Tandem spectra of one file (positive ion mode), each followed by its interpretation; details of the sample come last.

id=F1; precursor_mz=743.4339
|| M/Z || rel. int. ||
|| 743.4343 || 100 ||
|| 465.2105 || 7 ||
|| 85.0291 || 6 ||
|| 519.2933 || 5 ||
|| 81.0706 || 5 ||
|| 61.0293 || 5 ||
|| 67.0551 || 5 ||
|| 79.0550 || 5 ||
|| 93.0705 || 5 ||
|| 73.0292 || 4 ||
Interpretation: C40H64NaO11+; most likely C40H64O11 as [M+Na]+. No structure assigned. Collision energy 27.5.

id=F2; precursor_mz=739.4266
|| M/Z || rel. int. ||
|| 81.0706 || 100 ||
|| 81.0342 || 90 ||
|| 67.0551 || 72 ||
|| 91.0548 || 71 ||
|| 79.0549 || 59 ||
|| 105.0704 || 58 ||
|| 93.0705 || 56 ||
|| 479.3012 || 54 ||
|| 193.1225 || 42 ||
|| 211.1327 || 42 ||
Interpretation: Tentative composition C39H63O13+. Collision energy 27.5.

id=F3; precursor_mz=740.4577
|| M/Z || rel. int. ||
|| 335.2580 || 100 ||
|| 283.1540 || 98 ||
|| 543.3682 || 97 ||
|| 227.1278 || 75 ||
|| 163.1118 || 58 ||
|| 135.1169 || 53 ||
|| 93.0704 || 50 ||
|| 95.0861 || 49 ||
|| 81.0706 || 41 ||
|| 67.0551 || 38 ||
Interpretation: Tentative composition C39H66NO12+. Collision energy 27.5.

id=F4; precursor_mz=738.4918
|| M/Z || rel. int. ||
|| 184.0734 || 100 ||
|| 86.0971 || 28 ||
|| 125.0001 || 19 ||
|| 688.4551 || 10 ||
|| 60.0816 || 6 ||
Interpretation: Low-mass fragments fit 86.0971 C5H12N+, 60.0816 C3H10N+. Candidate ion formulas, none certain: C37H73NO11P+, score 0.51. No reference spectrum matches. Collision energy 27.5.

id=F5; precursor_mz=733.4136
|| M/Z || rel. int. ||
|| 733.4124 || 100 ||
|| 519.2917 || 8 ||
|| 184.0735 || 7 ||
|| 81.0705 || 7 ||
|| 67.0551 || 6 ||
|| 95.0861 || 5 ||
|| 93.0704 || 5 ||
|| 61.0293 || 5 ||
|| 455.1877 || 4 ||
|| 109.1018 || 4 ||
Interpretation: Low-mass fragments fit 95.0861 C7H11+, 81.0705 C6H9+, 67.0551 C5H7+. Formula: undetermined. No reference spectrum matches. Collision energy 27.5.

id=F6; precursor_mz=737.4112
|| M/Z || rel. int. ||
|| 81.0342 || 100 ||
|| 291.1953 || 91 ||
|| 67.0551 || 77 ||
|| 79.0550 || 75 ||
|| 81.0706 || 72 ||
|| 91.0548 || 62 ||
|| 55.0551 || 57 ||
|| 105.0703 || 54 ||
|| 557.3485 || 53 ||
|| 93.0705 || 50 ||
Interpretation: Precursor loses C6H12O6 to 557.3485. Tentative composition C39H61O13+. Collision energy 27.5.

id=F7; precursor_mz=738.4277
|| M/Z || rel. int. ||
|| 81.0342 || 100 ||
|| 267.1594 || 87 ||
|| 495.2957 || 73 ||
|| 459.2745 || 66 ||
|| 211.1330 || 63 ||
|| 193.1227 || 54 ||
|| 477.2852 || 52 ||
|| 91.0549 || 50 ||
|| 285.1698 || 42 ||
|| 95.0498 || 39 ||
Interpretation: C35H64NO15+; most likely C35H60O15 as [M+NH4]+. No structure assigned. Collision energy 27.5.

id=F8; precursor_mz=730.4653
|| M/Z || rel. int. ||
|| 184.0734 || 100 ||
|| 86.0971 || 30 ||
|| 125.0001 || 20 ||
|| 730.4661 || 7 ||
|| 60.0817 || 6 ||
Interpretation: Probably PC 30:4;O2, C38H69NO10P, as [M]+. Collision energy 27.5.

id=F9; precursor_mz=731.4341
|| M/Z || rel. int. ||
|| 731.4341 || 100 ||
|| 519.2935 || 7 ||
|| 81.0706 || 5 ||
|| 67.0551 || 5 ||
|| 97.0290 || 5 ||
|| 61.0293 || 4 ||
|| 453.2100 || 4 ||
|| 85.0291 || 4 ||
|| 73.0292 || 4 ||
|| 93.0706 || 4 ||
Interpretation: C39H64NaO11+; most likely C39H64O11 as [M+Na]+. No structure assigned. Collision energy 27.5.

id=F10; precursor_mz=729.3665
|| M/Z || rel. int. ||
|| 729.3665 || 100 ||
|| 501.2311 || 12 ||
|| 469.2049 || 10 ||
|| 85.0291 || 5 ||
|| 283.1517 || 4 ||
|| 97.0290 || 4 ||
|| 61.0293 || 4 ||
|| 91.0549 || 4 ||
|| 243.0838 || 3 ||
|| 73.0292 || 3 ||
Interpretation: Low-mass fragments fit 97.0290 C5H5O2+, 91.0549 C7H7+, 85.0291 C4H5O2+. Often a marker: 91.0549 (benzyl or tropylium); isomers are possible. Candidate ion formulas, none certain: C34H58NaO15+, score 0.22. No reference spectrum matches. Collision energy 27.5.

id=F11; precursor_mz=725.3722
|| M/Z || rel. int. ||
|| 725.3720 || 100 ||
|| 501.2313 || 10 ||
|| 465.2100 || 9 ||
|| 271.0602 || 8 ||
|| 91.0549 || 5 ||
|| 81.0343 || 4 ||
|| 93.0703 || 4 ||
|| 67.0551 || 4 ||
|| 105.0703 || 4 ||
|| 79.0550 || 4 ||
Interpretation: Low-mass fragments fit 93.0703 C7H9+, 91.0549 C7H7+, 81.0343 C5H5O+. Often a marker: 91.0549 (benzyl or tropylium); isomers are possible. Candidate ion formulas, none certain: C35H58NaO14+, score 0.21; C41H57O9S+, score 0.15. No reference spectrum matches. Collision energy 27.5.

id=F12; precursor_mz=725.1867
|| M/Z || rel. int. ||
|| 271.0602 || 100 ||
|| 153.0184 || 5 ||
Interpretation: Candidate ion formulas, none certain: C39H33O14+, score 0.55. Top candidate: [M+H]+ of C39H32O14. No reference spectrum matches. Collision energy 27.5.

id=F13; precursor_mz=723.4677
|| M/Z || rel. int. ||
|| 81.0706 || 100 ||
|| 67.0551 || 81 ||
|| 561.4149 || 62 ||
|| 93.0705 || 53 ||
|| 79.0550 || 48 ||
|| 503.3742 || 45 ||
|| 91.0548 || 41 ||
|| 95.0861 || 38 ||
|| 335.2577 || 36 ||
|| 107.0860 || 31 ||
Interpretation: Precursor loses C6H10O5 to 561.4149. Tentative composition C40H67O11+. Collision energy 27.5.

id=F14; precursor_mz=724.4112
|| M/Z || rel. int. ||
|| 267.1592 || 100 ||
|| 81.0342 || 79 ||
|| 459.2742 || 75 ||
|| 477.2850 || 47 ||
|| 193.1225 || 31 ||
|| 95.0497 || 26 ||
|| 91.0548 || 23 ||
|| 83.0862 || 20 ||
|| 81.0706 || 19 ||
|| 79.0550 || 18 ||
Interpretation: Low-mass fragments fit 95.0497 C6H7O+, 91.0548 C7H7+, 81.0342 C5H5O+. Often a marker: 91.0548 (benzyl or tropylium); isomers are possible. Formula: undetermined. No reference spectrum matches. Collision energy 27.5.

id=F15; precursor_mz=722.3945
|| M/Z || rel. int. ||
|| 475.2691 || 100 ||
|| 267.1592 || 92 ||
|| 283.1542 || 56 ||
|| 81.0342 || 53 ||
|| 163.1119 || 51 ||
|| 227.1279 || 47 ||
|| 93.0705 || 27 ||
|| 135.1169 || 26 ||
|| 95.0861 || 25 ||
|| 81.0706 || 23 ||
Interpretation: Tentative composition C34H60NO15+. Collision energy 27.5.

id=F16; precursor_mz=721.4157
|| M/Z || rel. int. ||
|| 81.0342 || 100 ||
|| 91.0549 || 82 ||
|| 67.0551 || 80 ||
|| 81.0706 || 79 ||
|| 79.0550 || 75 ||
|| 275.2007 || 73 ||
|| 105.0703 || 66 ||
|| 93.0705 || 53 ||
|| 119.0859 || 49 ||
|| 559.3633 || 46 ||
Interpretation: Precursor loses C6H10O5 to 559.3633. C39H61O12+; most likely C39H60O12 as [M+H]+. No structure assigned. Collision energy 27.5.

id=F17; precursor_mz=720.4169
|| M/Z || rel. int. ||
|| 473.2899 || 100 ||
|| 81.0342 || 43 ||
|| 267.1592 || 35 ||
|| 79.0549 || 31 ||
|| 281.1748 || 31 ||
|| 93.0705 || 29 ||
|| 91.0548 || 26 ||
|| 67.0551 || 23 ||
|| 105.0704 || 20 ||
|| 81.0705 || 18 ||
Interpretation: Tentative composition C35H62NO14+. Collision energy 27.5.

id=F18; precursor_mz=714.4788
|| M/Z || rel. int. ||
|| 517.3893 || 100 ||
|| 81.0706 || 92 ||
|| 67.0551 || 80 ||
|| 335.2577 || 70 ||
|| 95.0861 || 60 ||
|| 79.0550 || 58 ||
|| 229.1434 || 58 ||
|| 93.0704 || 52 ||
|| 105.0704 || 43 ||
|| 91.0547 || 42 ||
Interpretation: Low-mass fragments fit 95.0861 C7H11+, 81.0706 C6H9+, 67.0551 C5H7+. Formula: undetermined. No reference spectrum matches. Collision energy 27.5.

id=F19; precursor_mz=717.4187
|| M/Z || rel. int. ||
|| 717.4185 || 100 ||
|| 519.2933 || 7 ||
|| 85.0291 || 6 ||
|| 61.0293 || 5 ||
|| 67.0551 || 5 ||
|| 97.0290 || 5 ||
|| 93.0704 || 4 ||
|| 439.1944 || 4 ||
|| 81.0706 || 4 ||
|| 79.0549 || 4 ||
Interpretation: C38H62NaO11+; most likely C38H62O11 as [M+Na]+. No structure assigned. Collision energy 27.5.

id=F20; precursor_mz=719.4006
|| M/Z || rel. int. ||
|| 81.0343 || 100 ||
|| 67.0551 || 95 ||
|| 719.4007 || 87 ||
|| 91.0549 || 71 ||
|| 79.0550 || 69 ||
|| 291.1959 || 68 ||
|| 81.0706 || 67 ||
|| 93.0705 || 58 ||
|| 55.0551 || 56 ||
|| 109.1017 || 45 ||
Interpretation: Low-mass fragments fit 91.0549 C7H7+, 81.0343 C5H5O+, 67.0551 C5H7+. Often a marker: 91.0549 (benzyl or tropylium); isomers are possible. Candidate ion formulas, none certain: C39H59O12+, score 0.75. Top candidate: [M+H]+ of C39H58O12. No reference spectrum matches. Collision energy 27.5.

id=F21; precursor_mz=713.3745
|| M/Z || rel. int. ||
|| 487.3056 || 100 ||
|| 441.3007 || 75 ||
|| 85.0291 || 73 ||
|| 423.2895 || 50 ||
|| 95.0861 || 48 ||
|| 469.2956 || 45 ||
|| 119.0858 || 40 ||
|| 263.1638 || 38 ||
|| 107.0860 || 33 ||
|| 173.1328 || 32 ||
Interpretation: Tentative composition C36H57O14+. Collision energy 27.5.

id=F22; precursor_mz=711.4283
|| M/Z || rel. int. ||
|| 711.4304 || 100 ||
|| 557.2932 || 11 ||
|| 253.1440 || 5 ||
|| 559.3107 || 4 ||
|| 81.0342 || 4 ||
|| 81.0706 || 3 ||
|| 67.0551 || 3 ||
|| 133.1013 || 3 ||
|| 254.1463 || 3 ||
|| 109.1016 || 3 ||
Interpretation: Low-mass fragments fit 81.0706 C6H9+, 81.0342 C5H5O+, 67.0551 C5H7+. Formula: undetermined. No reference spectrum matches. Collision energy 27.5.

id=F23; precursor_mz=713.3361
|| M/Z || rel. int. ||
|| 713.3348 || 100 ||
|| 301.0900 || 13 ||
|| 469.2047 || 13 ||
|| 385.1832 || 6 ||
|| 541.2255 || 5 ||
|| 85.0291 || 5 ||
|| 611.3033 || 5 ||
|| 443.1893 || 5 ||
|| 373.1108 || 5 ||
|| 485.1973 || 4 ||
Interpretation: Tentative composition C33H54NaO15+. Collision energy 27.5.

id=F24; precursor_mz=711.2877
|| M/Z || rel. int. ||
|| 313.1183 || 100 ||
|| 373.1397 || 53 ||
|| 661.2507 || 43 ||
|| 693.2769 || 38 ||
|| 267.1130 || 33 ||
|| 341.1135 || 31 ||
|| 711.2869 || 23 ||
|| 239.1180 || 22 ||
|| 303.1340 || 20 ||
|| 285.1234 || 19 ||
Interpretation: Precursor loses H2O to 693.2769. Tentative composition C35H43N4O12+. Collision energy 27.5.

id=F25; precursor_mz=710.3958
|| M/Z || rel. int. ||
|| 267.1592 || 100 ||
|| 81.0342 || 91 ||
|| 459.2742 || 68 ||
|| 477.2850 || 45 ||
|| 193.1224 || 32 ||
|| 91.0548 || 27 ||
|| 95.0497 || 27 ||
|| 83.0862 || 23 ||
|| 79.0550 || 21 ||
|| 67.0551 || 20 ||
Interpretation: Low-mass fragments fit 95.0497 C6H7O+, 91.0548 C7H7+, 81.0342 C5H5O+. Often a marker: 91.0548 (benzyl or tropylium); isomers are possible. Formula: undetermined. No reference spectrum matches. Collision energy 27.5.

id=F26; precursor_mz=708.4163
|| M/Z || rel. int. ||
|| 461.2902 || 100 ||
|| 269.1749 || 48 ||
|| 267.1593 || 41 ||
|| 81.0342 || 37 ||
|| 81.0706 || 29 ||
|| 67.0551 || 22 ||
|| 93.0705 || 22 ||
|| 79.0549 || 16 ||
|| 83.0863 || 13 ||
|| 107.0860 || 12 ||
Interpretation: Tentative composition C34H62NO14+. Collision energy 27.5.

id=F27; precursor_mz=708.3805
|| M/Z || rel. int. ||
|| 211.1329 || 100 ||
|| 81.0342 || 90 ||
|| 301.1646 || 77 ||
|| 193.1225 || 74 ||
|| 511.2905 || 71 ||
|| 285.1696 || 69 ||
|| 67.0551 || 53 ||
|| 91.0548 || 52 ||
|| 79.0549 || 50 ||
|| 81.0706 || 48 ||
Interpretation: C33H58NO15+; most likely C33H54O15 as [M+NH4]+. No structure assigned. Collision energy 27.5.

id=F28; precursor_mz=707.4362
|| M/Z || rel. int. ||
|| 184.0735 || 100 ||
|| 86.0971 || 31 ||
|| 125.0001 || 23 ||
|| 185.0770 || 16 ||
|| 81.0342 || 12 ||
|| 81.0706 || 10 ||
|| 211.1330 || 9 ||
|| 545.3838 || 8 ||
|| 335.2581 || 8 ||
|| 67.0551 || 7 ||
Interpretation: Low-mass fragments fit 86.0971 C5H12N+, 81.0706 C6H9+, 81.0342 C5H5O+. Candidate ion formulas, none certain: C38H64N2O8P+, score 0.08. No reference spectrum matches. Collision energy 27.5.

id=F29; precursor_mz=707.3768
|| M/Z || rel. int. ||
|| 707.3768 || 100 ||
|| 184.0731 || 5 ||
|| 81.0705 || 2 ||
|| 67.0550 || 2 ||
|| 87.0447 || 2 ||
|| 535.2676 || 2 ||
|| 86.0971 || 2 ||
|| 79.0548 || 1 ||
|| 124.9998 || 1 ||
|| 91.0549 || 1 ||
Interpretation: Low-mass fragments fit 87.0447 C4H7O2+, 81.0705 C6H9+, 67.0550 C5H7+. Formula: undetermined. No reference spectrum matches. Collision energy 27.5.

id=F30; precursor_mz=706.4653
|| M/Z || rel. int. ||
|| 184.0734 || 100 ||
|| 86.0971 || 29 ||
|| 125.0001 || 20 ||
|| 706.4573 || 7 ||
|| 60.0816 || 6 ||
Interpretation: The ion is C36H69NO10P+. Class: Glycerophospholipids. Collision energy 27.5.

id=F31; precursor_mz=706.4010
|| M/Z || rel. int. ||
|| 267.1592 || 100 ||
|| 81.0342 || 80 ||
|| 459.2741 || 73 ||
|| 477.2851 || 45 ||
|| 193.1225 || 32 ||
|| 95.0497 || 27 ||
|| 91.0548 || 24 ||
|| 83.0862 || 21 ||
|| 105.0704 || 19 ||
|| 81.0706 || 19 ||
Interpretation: C34H60NO14+; most likely C34H56O14 as [M+NH4]+. No structure assigned. Collision energy 27.5.

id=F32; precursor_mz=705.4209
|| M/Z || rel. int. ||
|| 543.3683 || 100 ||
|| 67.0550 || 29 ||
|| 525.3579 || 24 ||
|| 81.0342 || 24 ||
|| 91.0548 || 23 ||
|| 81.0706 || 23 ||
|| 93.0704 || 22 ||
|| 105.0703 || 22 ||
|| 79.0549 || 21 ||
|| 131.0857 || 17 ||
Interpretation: Precursor loses C6H10O5 to 543.3683, C6H12O6 to 525.3579. Low-mass fragments fit 91.0548 C7H7+, 81.0342 C5H5O+, 67.0550 C5H7+. Often a marker: 91.0548 (benzyl or tropylium); isomers are possible. Candidate ion formulas, none certain: C39H61O11+, score 0.78. Top candidate: [M+H]+ of C39H60O11. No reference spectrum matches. Collision energy 27.5.

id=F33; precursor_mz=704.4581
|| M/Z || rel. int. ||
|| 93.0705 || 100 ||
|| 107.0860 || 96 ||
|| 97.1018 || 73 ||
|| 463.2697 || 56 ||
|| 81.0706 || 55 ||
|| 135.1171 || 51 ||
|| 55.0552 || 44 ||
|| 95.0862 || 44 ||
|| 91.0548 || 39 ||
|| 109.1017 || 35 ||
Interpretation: Tentative composition C36H66NO12+. Collision energy 27.5.

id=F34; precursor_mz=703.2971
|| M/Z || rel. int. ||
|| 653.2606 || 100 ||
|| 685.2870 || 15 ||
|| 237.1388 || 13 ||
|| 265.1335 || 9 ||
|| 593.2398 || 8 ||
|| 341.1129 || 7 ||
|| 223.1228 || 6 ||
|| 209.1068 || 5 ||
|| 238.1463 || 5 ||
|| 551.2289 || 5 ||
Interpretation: Precursor loses H2O to 685.2870. C37H43N4O10+; most likely C37H42N4O10 as [M+H]+. No structure assigned. Collision energy 27.5.
Ranked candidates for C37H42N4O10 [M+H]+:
CCC1c2cc3[nH]c(c(C(=O)C(=O)OC)c4nc(cc5[nH]c(cc(n2)C1C)c(C(C)=O)c5C)C(C)(O)C4(O)CCC(=O)OC)c(C(=O)OC)c3C (0.16)
CCC1(O)c2cc3[nH]c(c(C(=O)C(=O)OC)c4nc(cc5[nH]c(cc(n2)C1(C)O)c(C(C)=O)c5C)C(C)C4CCC(=O)OC)c(C(=O)OC)c3C (0.10)
not listed (0.74)

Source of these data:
Species named by the depositors: Salix chienii
MS platform: Q Exactive
Dataset: Reference metabolome of Salix chienii, several tissues, redundant spectra removed
